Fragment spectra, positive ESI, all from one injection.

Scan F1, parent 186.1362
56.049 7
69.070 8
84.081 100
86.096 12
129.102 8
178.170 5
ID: By mass alone: 129.102 C6H13N2O+. tR 15.9 min. Energy setting: 50.

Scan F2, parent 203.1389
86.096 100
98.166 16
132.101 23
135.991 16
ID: Ion C9H19N2O3+, likely [M+H]+ of C9H18N2O3; structure open. Class: Carboxylic acids and derivatives. tR 15.9 min. Energy setting: 50.
Peak assignments: 132.101 = C6H14NO2+; 86.096 = C5H12N+
Ranked candidates for C9H18N2O3 [M+H]+: Ala-Leu, CC(C)CC(NC(=O)C(C)N)C(=O)O, p=0.37; Leu-ala, CC(C)CC(N)C(=O)NC(C)C(=O)O, p=0.08; Ala-Ile, CCC(C)C(NC(=O)C(C)N)C(=O)O, p=0.07; something else, p=0.48

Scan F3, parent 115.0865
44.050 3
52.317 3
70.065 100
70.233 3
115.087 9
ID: The ion is C5H11N2O+. Class: Carboxylic acids and derivatives. tR 15.9 min. Energy setting: 50.
Peak assignments: 115.087 = precursor; 70.065 = C4H8N+
Ranked candidates: 3-aminopiperidin-2-one, NC1CCCNC1=O as [M+H]+, p=0.11; Ornithine, NCCCC(N)C(=O)O as [M+H-H2O]+, p=0.11; prolinamide, NC(=O)C1CCCN1 as [M+H]+, p=0.04; something else, p=0.74

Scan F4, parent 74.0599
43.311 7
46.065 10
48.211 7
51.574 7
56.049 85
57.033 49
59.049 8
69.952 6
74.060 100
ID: The ion is C3H8NO+. May be an in-source fragment. tR 15.9 min. Energy setting: 50.
Peak assignments: 74.060 = precursor; 57.033 = C3H5O+; 56.049 = C3H6N+; 46.065 = C2H8N+

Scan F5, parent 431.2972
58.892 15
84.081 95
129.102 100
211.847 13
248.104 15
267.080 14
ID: Ion C19H39N6O5+, likely [M+H]+ of C19H38N6O5; structure open. Class: Polypeptides. A better scan would help confirm this. tR 15.9 min. Energy setting: 50.
Peak assignments: 129.102 = C6H13N2O+; 84.081 = C5H10N+

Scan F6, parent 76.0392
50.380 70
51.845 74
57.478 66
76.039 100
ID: Best ion formula, uncertain: C2H6NO2+. A better scan would help confirm this. tR 15.9 min. Energy setting: 50.

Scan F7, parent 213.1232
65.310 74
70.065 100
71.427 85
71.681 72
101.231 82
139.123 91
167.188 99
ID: Best ion formula, uncertain: C10H17N2O3+. Some main peaks are unassigned, so the spectrum may be mixed. tR 15.9 min. Energy setting: 50.

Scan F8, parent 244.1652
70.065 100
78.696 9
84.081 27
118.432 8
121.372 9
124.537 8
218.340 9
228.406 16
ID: Ion C11H22N3O3+, likely [M+H]+ of C11H21N3O3; structure open. Class: Carboxylic acids and derivatives. tR 15.9 min. Energy setting: 50.
Peak assignments: 84.081 = C5H10N+; 70.065 = C4H8N+

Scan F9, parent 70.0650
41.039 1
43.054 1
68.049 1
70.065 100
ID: The ion is C4H8N+. tR 15.9 min. Energy setting: 50.
Peak assignments: 70.065 = precursor; 43.054 = C3H7+; 41.039 = C3H5+

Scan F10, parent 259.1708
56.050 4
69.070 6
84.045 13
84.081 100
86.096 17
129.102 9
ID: Likely multiply charged ion. This ion alone may not settle the call. tR 16.0 min. Energy setting: 50.

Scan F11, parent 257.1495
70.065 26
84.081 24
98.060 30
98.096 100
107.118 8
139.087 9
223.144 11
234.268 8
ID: Ion C12H21N2O4+, likely [M+H]+ of C12H20N2O4; structure open. Class: Carboxylic acids and derivatives. The spectrum may be mixed. tR 16.0 min. Energy setting: 50.
Peak assignments: 139.087 = C7H11N2O+; 98.096 = C6H12N+; 98.060 = C5H8NO+; 84.081 = C5H10N+; 70.065 = C4H8N+
Ranked candidates for C12H20N2O4 [M+H]+: CCC(C)C(NC(=O)CN1CCCC1=O)C(=O)O, p=0.10; CC(C)CC(NC(=O)C1CCCN1C=O)C(=O)O (in silico), p=0.06; CCC(C)C(NC(=O)C1CCCN1C=O)C(=O)O (in silico), p=0.05; CC(C)CC(NC(=O)CN1CCCC1=O)C(=O)O, p=0.03; something else, p=0.76

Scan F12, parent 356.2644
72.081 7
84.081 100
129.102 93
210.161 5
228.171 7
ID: Best ion formula, uncertain: C17H34N5O3+. This ion alone may not settle the call. tR 16.0 min. Energy setting: 50.
Peak assignments: 228.171 = C11H22N3O2+; 210.161 = C11H20N3O+; 129.102 = C6H13N2O+; 84.081 = C5H10N+; 72.081 = C4H10N+

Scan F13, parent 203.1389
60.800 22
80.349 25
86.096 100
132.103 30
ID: Ion C9H19N2O3+, likely [M+H]+ of C9H18N2O3; structure open. Class: Carboxylic acids and derivatives. tR 16.0 min. Energy setting: 50.
Peak assignments: 132.103 = C6H14NO2+; 86.096 = C5H12N+
Ranked candidates for C9H18N2O3 [M+H]+: Ala-Leu, CC(C)CC(NC(=O)C(C)N)C(=O)O, p=0.39; Ala-Ile, CCC(C)C(NC(=O)C(C)N)C(=O)O, p=0.10; something else, p=0.51

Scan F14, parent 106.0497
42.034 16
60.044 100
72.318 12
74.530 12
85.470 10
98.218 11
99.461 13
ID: [M+H]+ of C3H7NO3; best candidate, uncertain: SERINE, NC(CO)C(=O)O. Class: Carboxylic acids and derivatives. tR 16.0 min. Energy setting: 50.
Peak assignments: 60.044 = C2H6NO+; 42.034 = C2H4N+
Ranked candidates for C3H7NO3 [M+H]+: SERINE, NC(CO)C(=O)O, p=0.51; something else, p=0.49

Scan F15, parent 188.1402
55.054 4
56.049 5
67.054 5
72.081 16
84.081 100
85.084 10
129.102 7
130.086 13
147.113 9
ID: By mass alone: 147.113 C6H15N2O2+, 130.086 C6H12NO2+, 129.102 C6H13N2O+, 84.081 C5H10N+, 72.081 C4H10N+. Commonly read as 84.081 (lysine or pipecolate immonium), though other structures fit. The spectrum may be mixed. tR 16.0 min. Energy setting: 50.

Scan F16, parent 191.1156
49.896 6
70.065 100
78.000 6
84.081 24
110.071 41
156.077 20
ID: By mass alone: 84.081 C5H10N+, 70.065 C4H8N+. Commonly read as 84.081 (lysine or pipecolate immonium), 70.065 (proline immonium), though other structures fit. tR 16.0 min. Energy setting: 50.

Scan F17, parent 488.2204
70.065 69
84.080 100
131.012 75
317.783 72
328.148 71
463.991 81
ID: Best structure, with high confidence: Avitinib, C=CC(=O)Nc1cccc(Oc2nc(Nc3ccc(N4CCN(C)CC4)c(F)c3)nc3[nH]ccc23)c1 (C26H26FN7O2, [M+H]+). A better scan would help confirm this. tR 16.0 min. Energy setting: 50.
Peak assignments: 84.080 = C5H10N+; 70.065 = C4H8N+
Ranked candidates for C26H26FN7O2 [M+H]+: Avitinib, C=CC(=O)Nc1cccc(Oc2nc(Nc3ccc(N4CCN(C)CC4)c(F)c3)nc3[nH]ccc23)c1, p=0.91; something else, p=0.09

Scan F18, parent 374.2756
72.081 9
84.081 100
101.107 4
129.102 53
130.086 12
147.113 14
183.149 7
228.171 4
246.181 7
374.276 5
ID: [M+H]+ of C17H35N5O4; a weak lead is lysylvalyllysine, CC(C)C(NC(=O)C(N)CCCCN)C(=O)NC(CCCCN)C(=O)O or something close to it. Class: Polypeptides. tR 16.0 min. Energy setting: 50.
Peak assignments: 374.276 = precursor; 246.181 = C11H24N3O3+; 228.171 = C11H22N3O2+; 183.149 = C10H19N2O+; 147.113 = C6H15N2O2+; 130.086 = C6H12NO2+; 129.102 = C6H13N2O+; 101.107 = C5H13N2+; 84.081 = C5H10N+; 72.081 = C4H10N+
Ranked candidates for C17H35N5O4 [M+H]+: lysylvalyllysine, CC(C)C(NC(=O)C(N)CCCCN)C(=O)NC(CCCCN)C(=O)O, p=0.52; something else, p=0.48

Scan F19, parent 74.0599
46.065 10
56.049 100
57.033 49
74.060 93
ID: Ion C3H8NO+, likely [M+H]+ of C3H7NO; structure open. tR 16.0 min. Energy setting: 50.
Peak assignments: 74.060 = precursor; 57.033 = C3H5O+; 56.049 = C3H6N+; 46.065 = C2H8N+
Ranked candidates for C3H7NO [M+H]+: Aminoacetone, CC(=O)CN, p=0.39; Propanamide, CCC(N)=O, p=0.09; 2-aminoprop-2-en-1-ol, C=C(N)CO, p=0.03; something else, p=0.49

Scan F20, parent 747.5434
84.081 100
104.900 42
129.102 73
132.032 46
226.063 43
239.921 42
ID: Ion C34H71N10O8+, likely [2M+H]+ of C17H35N5O4; structure open. This ion alone may not settle the call. tR 16.0 min. Energy setting: 50.
Peak assignments: 132.032 = C7H4N2O+•; 129.102 = C6H13N2O+; 84.081 = C5H10N+

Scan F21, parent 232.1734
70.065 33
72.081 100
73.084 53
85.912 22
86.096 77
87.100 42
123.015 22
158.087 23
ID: [M+H]+ of C11H22N2O3; a weak lead is ValylIsoleucine, CCC(C)C(NC(=O)C(N)C(C)C)C(=O)O or something close to it. Class: Carboxylic acids and derivatives. The selected precursor is its M+1 isotope peak. tR 16.0 min. Energy setting: 50.

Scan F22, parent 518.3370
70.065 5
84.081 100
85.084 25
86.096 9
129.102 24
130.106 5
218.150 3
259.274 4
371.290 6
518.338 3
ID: Ion C23H45N6O7+, likely [M+H]+ of C23H44N6O7; structure open. Class: Polypeptides. The selected precursor is its M+1 isotope peak. tR 16.0 min. Energy setting: 50.

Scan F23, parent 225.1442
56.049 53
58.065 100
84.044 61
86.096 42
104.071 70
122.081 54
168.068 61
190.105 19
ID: Ranked ion formulas (unconfirmed): C8H21N2O5+, score 0.80. Assuming C8H21N2O5+: main product ions: 122.081 C4H12NO3+, 104.071 C4H10NO2+, 86.096 C5H12N+, 84.044 C4H6NO+, 58.065 C3H8N+, 56.049 C3H6N+. The spectrum may be mixed. tR 16.0 min. Energy setting: 50.

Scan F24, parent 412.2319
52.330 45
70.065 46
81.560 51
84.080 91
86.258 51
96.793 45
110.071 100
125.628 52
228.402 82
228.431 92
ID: The ion is C17H35KN5O4+. This ion alone may not settle the call. Some main peaks are unassigned, so the spectrum may be mixed. tR 16.0 min. Energy setting: 50.

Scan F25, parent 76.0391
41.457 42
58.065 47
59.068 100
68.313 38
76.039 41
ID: Best ion formula, uncertain: C2H6NO2+. Some main peaks are unassigned, so the spectrum may be mixed. tR 16.0 min. Energy setting: 50.

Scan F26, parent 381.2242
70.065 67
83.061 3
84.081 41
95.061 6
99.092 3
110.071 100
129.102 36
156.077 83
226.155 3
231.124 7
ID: [M+H]+ of C17H28N6O4; a weak lead is NCCCCC(NC(=O)C1CCCN1)C(=O)NC(Cc1cnc[nH]1)C(=O)O or something close to it. Class: Polypeptides. tR 16.0 min. Energy setting: 50.
Peak assignments: 231.124 = C12H15N4O+; 156.077 = C6H10N3O2+; 129.102 = C6H13N2O+; 110.071 = C5H8N3+; 95.061 = C5H7N2+; 84.081 = C5H10N+; 70.065 = C4H8N+
Ranked candidates for C17H28N6O4 [M+H]+: NCCCCC(NC(=O)C1CCCN1)C(=O)NC(Cc1cnc[nH]1)C(=O)O, p=0.67; something else, p=0.33

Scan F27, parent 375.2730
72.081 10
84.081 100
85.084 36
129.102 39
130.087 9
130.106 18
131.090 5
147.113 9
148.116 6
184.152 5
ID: By mass alone: 147.113 C6H15N2O2+, 129.102 C6H13N2O+, 84.081 C5H10N+, 72.081 C4H10N+. Commonly read as 84.081 (lysine or pipecolate immonium), though other structures fit. The spectrum may be mixed. tR 16.0 min. Energy setting: 50.

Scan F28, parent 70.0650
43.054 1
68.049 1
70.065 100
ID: The ion is C4H8N+. tR 16.0 min. Energy setting: 50.
Peak assignments: 70.065 = precursor; 43.054 = C3H7+

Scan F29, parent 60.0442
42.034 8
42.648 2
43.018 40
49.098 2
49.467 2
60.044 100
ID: [M+H]+ of C2H5NO; a weak lead is Acetamide, CC(N)=O or something close to it. Class: Carboximidic acids and derivatives. tR 16.0 min. Energy setting: 50.
Peak assignments: 60.044 = precursor; 43.018 = C2H3O+; 42.034 = C2H4N+
Ranked candidates for C2H5NO [M+H]+: Acetamide, CC(N)=O, p=0.48; something else, p=0.52

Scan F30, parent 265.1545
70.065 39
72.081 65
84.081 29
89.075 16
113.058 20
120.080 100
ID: [M+H]+ of C14H20N2O3; a weak lead is Valylphenylalanine, CC(C)C(N)C(=O)NC(Cc1ccccc1)C(=O)O or something close to it. Class: Carboxylic acids and derivatives. tR 16.0 min. Energy setting: 50.
Peak assignments: 120.080 = C8H10N+; 84.081 = C5H10N+; 72.081 = C4H10N+; 70.065 = C4H8N+
Ranked candidates for C14H20N2O3 [M+H]+: Valylphenylalanine, CC(C)C(N)C(=O)NC(Cc1ccccc1)C(=O)O, p=0.20; something else, p=0.80

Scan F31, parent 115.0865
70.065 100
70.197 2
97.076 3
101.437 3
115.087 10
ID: The ion is C5H11N2O+. Class: Carboxylic acids and derivatives. tR 16.0 min. Energy setting: 50.
Peak assignments: 115.087 = precursor; 70.065 = C4H8N+
Ranked candidates: 3-aminopiperidin-2-one, NC1CCCNC1=O as [M+H]+, p=0.27; Ornithine, NCCCC(N)C(=O)O as [M+H-H2O]+, p=0.27; prolinamide, NC(=O)C1CCCN1 as [M+H]+, p=0.07; something else, p=0.39

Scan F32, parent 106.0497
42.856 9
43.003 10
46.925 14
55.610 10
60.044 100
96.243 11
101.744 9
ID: Ion C3H8NO3+, likely [M+H]+ of C3H7NO3; structure open. Class: Carboxylic acids and derivatives. tR 16.0 min. Energy setting: 50.
Peak assignments: 60.044 = C2H6NO+
Ranked candidates for C3H7NO3 [M+H]+: SERINE, NC(CO)C(=O)O, p=0.34; something else, p=0.66

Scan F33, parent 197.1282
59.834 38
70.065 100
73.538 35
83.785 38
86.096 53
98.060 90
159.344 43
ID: Ion C10H17N2O2+, likely [M+H]+ of C10H16N2O2; structure open. tR 16.1 min. Energy setting: 50.
Peak assignments: 98.060 = C5H8NO+; 86.096 = C5H12N+; 70.065 = C4H8N+

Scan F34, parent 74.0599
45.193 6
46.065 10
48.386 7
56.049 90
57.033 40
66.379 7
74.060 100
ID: Ion C3H8NO+, likely [M+H]+ of C3H7NO; structure open. tR 16.1 min. Energy setting: 50.
Peak assignments: 74.060 = precursor; 57.033 = C3H5O+; 56.049 = C3H6N+; 46.065 = C2H8N+
Ranked candidates for C3H7NO [M+H]+: Aminoacetone, CC(=O)CN, p=0.39; Propanamide, CCC(N)=O, p=0.09; 2-aminoprop-2-en-1-ol, C=C(N)CO, p=0.03; something else, p=0.49

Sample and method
Sample origin: Escherichia coli
Mass spectrometer: Thermo Orbitrap Exploris 240
Sample metadata: material: culture supernatant; time: 2 h; strain: clinical isolate; treatment: untreated growth control; sample source: E coli bacteria medium supernatant; timepoint: 2h
Title: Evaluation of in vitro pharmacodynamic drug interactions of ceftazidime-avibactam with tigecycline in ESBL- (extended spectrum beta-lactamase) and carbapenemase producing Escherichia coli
